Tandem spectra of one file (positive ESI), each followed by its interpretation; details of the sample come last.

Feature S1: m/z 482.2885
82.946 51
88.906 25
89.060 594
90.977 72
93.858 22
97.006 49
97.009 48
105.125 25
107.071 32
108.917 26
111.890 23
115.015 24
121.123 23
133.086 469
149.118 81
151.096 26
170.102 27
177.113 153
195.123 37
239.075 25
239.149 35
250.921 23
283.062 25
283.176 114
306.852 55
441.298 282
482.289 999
Fragments with one fitting formula: 149.118 C7H17O3+, 133.086 C6H13O3+, 107.071 C4H11O3+. Possible markers: 133.086 (polyethylene glycol unit). No formula scored well. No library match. The spectrum may be mixed. RT 381 s. Collision energy 27.5.

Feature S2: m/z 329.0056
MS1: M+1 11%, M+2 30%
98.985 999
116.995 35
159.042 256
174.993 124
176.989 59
Best ion formula, uncertain: C9H19Cl3O4P+. The selected precursor is its M+2 isotope peak. RT 383 s. Collision energy 27.5.

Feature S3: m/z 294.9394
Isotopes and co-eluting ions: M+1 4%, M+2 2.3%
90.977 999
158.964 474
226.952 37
Likely inorganic or metal-containing ion. RT 383 s. Collision energy 27.5.

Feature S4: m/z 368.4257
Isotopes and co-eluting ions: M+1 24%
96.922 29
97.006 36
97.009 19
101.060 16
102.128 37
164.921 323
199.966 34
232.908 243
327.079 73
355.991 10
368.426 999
Best ion formula, uncertain: C25H54N+. RT 383 s. Collision energy 27.5.

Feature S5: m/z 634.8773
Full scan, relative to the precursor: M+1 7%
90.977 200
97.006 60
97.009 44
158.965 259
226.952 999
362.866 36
Likely inorganic or metal-containing ion. RT 384 s. Collision energy 27.5.

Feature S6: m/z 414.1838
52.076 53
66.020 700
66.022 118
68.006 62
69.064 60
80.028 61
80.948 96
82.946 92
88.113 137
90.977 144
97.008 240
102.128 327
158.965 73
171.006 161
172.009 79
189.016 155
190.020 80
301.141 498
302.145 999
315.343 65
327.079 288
Fragments with one fitting formula: 102.128 C6H16N+, 88.113 C5H14N+. No formula scored well. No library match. The spectrum may be mixed. RT 384 s. Collision energy 27.5.

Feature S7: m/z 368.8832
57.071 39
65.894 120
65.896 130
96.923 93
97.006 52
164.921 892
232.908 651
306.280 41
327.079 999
Likely inorganic or metal-containing ion. The spectrum may be mixed. RT 384 s. Collision energy 27.5.

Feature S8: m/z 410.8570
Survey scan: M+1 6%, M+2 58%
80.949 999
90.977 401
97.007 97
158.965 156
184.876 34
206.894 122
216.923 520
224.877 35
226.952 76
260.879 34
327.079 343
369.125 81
Likely inorganic or metal-containing ion. RT 384 s. Collision energy 27.5.

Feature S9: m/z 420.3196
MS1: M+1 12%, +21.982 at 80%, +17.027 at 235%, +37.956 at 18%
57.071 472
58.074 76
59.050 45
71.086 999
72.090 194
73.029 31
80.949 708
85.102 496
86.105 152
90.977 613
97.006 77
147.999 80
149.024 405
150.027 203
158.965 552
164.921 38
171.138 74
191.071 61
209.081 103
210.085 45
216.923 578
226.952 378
Ion formula C26H43O4+; adduct and structure open. The selected precursor is its M+1 isotope peak. RT 386 s. Collision energy 27.5.

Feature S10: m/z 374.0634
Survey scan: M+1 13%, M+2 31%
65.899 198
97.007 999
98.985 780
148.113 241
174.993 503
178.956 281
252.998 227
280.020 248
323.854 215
Likely inorganic or metal-containing ion. This scan alone may not settle the call. RT 387 s. Collision energy 27.5.

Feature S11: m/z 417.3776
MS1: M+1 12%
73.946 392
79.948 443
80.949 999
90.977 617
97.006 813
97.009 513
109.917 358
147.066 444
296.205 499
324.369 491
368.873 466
Best ion formula, uncertain: C24H50NO4+. The selected precursor is its M+1 isotope peak. RT 387 s. Collision energy 27.5.

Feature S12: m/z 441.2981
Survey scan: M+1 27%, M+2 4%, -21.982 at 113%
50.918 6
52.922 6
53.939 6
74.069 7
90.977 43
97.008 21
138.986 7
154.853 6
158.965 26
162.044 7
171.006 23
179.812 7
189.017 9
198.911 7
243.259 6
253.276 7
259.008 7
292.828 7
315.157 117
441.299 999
Fragment formulas: 315.157 C17H24NaO4+, 189.017 C8H6NaO4+. [M+Na]+ of C26H42O4; probably Diisononyl phthalate, CC(C)CCCCCCOC(=O)c1ccccc1C(=O)OCCCCCCC(C)C or a near isomer. RT 387 s. Collision energy 27.5.
Candidates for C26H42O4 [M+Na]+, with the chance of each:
Diisononyl phthalate, CC(C)CCCCCCOC(=O)c1ccccc1C(=O)OCCCCCCC(C)C (0.72)
Bis(3,5,5-trimethylhexyl) phthalate, CC(CCOC(=O)c1ccccc1C(=O)OCCC(C)CC(C)(C)C)CC(C)(C)C (0.07)
Dinonyl phthalate, CCCCCCCCCOC(=O)c1ccccc1C(=O)OCCCCCCCCC (0.05)
bis(2,4-dimethylheptyl) benzene-1,2-dicarboxylate, CCCC(C)CC(C)COC(=O)c1ccccc1C(=O)OCC(C)CC(C)CCC (0.03)
not listed (0.13)

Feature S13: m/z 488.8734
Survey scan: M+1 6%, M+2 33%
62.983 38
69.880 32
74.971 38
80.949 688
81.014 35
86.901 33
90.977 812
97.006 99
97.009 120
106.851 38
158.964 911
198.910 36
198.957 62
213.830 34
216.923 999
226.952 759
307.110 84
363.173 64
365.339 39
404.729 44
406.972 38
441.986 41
Likely inorganic or metal-containing ion. RT 388 s. Collision energy 27.5.

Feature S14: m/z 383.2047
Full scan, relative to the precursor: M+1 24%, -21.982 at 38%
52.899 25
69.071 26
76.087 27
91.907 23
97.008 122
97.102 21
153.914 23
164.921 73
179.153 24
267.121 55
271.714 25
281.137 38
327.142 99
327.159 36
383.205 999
Mass differences fit C4H8 to 327.142. Ion formula C18H32NaO7+; adduct and structure open. This scan alone may not settle the call. RT 389 s. Collision energy 27.5.

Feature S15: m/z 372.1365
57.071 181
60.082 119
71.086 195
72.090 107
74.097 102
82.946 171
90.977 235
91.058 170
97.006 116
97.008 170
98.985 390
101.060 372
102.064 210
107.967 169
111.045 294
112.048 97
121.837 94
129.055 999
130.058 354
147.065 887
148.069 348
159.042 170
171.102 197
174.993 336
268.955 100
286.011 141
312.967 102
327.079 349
Mass differences fit C2H7N to 327.079. Fragments with one fitting formula: 171.102 C9H15O3+, 147.065 C6H11O4+, 129.055 C6H9O3+, 111.045 C6H7O2+, 101.060 C5H9O2+. No formula scored well. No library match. The spectrum may be mixed. RT 390 s. Collision energy 27.5.

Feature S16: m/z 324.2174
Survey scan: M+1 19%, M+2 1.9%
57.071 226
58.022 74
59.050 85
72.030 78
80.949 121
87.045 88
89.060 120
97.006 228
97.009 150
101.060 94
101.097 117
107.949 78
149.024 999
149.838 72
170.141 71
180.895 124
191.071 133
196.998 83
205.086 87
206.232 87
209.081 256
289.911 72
Likely formula C18H26O4 ([M+NH4]+, ion C18H30NO4+). This scan alone may not settle the call. RT 390 s. Collision energy 27.5.

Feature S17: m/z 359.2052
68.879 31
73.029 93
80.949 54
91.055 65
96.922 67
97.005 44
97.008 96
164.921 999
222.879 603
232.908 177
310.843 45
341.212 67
Best ion formula, uncertain: C21H28NO4+. The selected precursor is its M+1 isotope peak. The spectrum may be mixed. RT 392 s. Collision energy 27.5.

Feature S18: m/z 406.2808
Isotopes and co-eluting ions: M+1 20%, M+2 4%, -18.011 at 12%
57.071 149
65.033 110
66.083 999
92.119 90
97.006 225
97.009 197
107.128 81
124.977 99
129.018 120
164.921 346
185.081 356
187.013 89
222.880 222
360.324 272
Best ion formula, uncertain: C20H40NO7+. The call may need more than this one scan. Some main peaks are unassigned, so the spectrum may be mixed. RT 392 s. Collision energy 27.5.

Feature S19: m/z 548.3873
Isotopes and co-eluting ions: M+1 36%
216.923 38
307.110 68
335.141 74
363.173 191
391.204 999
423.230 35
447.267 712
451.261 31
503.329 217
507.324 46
Mass differences fit C2H7N to 503.329. Ranked ion formulas (unconfirmed): C32H55NO4P+ 0.58. If C32H55NO4P+: assigned ions: 503.329 C30H48O4P+, 447.267 C26H40O4P+, 391.204 C22H32O4P+, 363.173 C20H28O4P+. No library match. RT 393 s. Collision energy 27.5.

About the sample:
Instrument: Thermo Q Exactive Orbitrap
Study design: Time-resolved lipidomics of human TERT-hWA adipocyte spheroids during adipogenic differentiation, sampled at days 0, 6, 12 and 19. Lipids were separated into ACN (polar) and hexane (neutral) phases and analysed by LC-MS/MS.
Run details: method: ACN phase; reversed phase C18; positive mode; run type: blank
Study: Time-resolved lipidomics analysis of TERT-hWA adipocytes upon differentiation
